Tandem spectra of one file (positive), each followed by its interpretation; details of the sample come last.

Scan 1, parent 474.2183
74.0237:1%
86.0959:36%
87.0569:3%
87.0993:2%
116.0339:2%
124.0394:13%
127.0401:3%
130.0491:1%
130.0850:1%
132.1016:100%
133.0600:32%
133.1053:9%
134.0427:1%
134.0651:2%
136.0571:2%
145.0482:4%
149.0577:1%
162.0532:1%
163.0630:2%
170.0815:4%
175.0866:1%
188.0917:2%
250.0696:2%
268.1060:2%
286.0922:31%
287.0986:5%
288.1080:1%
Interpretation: Ion formula probably C18H36NO13+. This ion alone may not settle the call. (p = 0.58). RT 23 s.
Fragment ions: 132.1016 = C6H14NO2+; 124.0394 = C6H6NO2+; 86.0959 = C5H12N+

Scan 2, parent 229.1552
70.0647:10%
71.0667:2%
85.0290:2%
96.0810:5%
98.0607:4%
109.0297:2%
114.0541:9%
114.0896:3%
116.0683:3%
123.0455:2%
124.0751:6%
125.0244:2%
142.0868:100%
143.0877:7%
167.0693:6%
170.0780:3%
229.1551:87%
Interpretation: Tentatively Tmap, CC(C(=O)N1CCCC1C(=O)[O-])[N+](C)(C)C (C11H21N2O3, [M]+). (p = 0.68). RT 24 s.
Fragment ions: 229.1551 = precursor; 142.0868 = C7H12NO2+ (C4H9NO lost); 124.0751 = C7H10NO+; 114.0541 = C5H8NO2+; 96.0810 = C6H10N+; 70.0647 = C4H8N+
Possible structures (probability): 0.68 Tmap, CC(C(=O)N1CCCC1C(=O)[O-])[N+](C)(C)C as [M]+; 0.03 C[N+](C)(C)CCC(=O)N1CCCC1C(=O)O as [M]+ (in silico); 0.29 other

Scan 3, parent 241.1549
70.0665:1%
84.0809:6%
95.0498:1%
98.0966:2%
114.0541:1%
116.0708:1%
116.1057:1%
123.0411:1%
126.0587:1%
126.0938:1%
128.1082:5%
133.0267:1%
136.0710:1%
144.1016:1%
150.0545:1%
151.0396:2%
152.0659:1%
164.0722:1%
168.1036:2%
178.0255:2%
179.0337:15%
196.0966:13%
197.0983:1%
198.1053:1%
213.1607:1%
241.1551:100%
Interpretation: Ion formula C12H21N2O3+; adduct and structure open. This scan alone may not settle the call. RT 26 s.

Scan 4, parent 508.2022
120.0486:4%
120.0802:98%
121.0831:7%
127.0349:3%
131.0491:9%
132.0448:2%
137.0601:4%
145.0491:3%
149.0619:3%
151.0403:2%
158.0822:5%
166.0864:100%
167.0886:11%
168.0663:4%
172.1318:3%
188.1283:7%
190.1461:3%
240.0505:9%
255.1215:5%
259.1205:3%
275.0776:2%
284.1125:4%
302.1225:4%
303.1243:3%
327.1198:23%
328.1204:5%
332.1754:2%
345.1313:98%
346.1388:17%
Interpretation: Low-mass fragments fit 120.0802 C8H10N+. Often a marker: 120.0802 (phenylalanine immonium); isomers are possible. Ranked ion formulas (unconfirmed): C25H34NO8S+, score 0.09. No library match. RT 33 s.

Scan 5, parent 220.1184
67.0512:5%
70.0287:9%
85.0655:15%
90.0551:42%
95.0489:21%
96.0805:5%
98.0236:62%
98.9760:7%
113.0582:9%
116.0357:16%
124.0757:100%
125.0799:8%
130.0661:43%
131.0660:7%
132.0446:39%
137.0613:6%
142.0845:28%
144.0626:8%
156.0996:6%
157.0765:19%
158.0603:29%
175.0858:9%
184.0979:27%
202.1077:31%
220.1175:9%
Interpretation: Likely pantothenic acid, CC(C)(CO)C(O)C(=O)NCCC(=O)O (C9H17NO5, [M+H]+). Class: Organooxygen compounds. (p = 0.81). RT 36 s.
Fragment ions: 220.1175 = precursor; 202.1077 = C9H16NO4+ (H2O lost); 132.0446 = C8H6NO+ (CH12O4 lost); 130.0661 = C9H8N+ (H10O5 lost); 124.0757 = C7H10NO+ (C2H8O4 lost); 98.0236 = C4H4NO2+; 96.0805 = C6H10N+; 95.0489 = C6H7O+; 90.0551 = C3H8NO2+; 85.0655 = C5H9O+; 70.0287 = C3H4NO+
Possible structures for C9H17NO5 [M+H]+ (probability): 0.81 pantothenic acid, CC(C)(CO)C(O)C(=O)NCCC(=O)O; 0.03 3-[(3,5-dihydroxy-3-methylpentanoyl)amino]propanoic acid, CC(O)(CCO)CC(=O)NCCC(=O)O; 0.16 other

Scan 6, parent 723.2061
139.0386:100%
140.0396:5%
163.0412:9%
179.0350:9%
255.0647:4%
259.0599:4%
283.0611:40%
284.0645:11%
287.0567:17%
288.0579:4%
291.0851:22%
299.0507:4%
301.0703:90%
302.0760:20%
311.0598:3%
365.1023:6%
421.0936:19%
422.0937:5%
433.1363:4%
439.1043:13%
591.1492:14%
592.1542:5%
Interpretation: Ranked ion formulas (unconfirmed): C23H39N4O22+, score 0.15. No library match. RT 81 s.

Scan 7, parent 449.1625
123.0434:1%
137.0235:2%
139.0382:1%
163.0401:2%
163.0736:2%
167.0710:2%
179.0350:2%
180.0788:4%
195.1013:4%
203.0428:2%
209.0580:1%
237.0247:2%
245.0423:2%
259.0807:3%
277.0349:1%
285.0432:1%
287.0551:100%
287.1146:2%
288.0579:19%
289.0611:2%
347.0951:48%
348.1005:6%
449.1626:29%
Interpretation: Ion C17H30NaO12+, likely [M+Na]+ of C17H30O12; structure open. Much of the strong signal is not assigned to this ion. RT 83 s.

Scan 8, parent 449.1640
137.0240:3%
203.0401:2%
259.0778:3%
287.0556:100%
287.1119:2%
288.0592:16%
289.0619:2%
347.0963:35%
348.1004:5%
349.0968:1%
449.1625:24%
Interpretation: Ion C17H30NaO12+, likely [M+Na]+ of C17H30O12; structure open. Much of the strong signal is not assigned to this ion. RT 84 s.

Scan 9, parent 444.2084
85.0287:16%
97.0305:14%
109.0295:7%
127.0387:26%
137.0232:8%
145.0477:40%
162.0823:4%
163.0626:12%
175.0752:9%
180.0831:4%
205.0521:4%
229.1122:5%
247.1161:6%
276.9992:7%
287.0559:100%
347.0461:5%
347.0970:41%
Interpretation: Ion formula probably C17H34NO12+. This ion alone may not settle the call. Much of the strong signal is not assigned to this ion. RT 85 s.

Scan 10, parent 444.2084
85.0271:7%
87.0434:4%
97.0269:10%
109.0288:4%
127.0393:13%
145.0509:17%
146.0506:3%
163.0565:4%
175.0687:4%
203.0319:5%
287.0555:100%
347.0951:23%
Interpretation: Ion formula probably C17H34NO12+. This ion alone may not settle the call. Much of the strong signal is not assigned to this ion. RT 87 s.

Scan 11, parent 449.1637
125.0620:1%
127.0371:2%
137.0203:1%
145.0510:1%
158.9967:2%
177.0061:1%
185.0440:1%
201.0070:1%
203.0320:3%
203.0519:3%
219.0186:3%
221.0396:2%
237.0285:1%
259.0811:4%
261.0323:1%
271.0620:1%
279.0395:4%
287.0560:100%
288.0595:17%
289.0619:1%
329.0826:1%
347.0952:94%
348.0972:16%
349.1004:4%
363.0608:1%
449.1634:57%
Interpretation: Ion C17H30NaO12+, likely [M+Na]+ of C17H30O12; structure open. RT 89 s.

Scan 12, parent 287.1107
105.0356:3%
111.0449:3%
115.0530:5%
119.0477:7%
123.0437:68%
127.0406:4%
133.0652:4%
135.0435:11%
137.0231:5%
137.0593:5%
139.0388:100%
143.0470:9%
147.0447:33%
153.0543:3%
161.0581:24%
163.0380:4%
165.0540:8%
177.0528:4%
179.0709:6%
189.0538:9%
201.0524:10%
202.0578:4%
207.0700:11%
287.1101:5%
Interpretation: Low-mass fragments fit 139.0388 C7H7O3+. Ranked ion formulas (unconfirmed): C11H20NaO7+, score 0.33. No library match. RT 101 s.

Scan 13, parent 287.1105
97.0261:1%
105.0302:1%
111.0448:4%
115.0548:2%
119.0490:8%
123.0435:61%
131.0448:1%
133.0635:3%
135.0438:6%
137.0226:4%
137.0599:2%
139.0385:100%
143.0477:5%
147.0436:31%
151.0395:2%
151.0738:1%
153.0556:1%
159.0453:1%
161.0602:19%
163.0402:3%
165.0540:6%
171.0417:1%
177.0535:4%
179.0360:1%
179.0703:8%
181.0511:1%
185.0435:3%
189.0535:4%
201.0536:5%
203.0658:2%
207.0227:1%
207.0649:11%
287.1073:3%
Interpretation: Ranked ion formulas (unconfirmed): C11H20NaO7+, score 0.33. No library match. RT 103 s.

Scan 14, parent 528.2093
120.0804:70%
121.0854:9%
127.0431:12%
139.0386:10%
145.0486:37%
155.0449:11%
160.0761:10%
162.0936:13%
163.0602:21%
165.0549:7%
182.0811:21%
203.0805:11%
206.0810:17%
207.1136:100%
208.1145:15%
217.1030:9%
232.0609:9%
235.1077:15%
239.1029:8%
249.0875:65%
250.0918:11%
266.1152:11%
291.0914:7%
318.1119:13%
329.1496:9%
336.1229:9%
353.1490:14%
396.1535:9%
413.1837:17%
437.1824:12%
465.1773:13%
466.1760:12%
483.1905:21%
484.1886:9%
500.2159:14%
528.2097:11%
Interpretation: Low-mass fragments fit 155.0449 C6H7N2O3+, 120.0804 C8H10N+. Often a marker: 120.0804 (phenylalanine immonium); isomers are possible. Formula: undetermined. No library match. RT 104 s.

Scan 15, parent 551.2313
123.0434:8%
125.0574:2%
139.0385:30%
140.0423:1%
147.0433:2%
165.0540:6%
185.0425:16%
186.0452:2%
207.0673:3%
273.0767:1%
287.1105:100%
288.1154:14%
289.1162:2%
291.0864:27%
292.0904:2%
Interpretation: Ion formula probably C22H40NaO14+. (p = 0.70). RT 106 s.
Fragment ions: 291.0864 = C15H15O6+; 287.1105 = C11H20NaO7+; 185.0425 = C6H10NaO5+; 165.0540 = C9H9O3+; 139.0385 = C7H7O3+; 123.0434 = C7H7O2+

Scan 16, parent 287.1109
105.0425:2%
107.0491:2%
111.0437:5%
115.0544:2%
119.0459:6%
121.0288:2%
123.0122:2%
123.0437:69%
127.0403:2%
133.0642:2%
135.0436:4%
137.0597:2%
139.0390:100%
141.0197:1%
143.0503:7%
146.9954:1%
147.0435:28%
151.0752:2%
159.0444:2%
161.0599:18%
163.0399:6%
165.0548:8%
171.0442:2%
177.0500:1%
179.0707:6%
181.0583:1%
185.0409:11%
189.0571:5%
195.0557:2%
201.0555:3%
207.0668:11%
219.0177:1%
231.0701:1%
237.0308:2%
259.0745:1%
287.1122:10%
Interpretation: Ion C11H20NaO7+, likely [M+Na]+ of C11H20O7; structure open. This ion alone may not settle the call. (p = 0.88). RT 107 s.
Fragment ions: 287.1122 = precursor; 179.0707 = C10H11O3+; 165.0548 = C9H9O3+; 163.0399 = C9H7O3+; 161.0599 = C10H9O2+; 147.0435 = C9H7O2+; 139.0390 = C7H7O3+; 135.0436 = C8H7O2+; 123.0437 = C7H7O2+; 119.0459 = C6H8NaO+; 111.0437 = C6H7O2+

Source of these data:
Source given for the study: food metagenome
Mass spectrometer: maXis
Sample metadata: method: C18 reverse phase UHPLC, ESI positive, Bruker maXis impact HD; material: Peach_raw; extract: ethanol-water (19:1); food category: food_source_plant; setting: solid material, frozen
Dataset: GFOP - Food - Beverage - Data set 1
Keywords: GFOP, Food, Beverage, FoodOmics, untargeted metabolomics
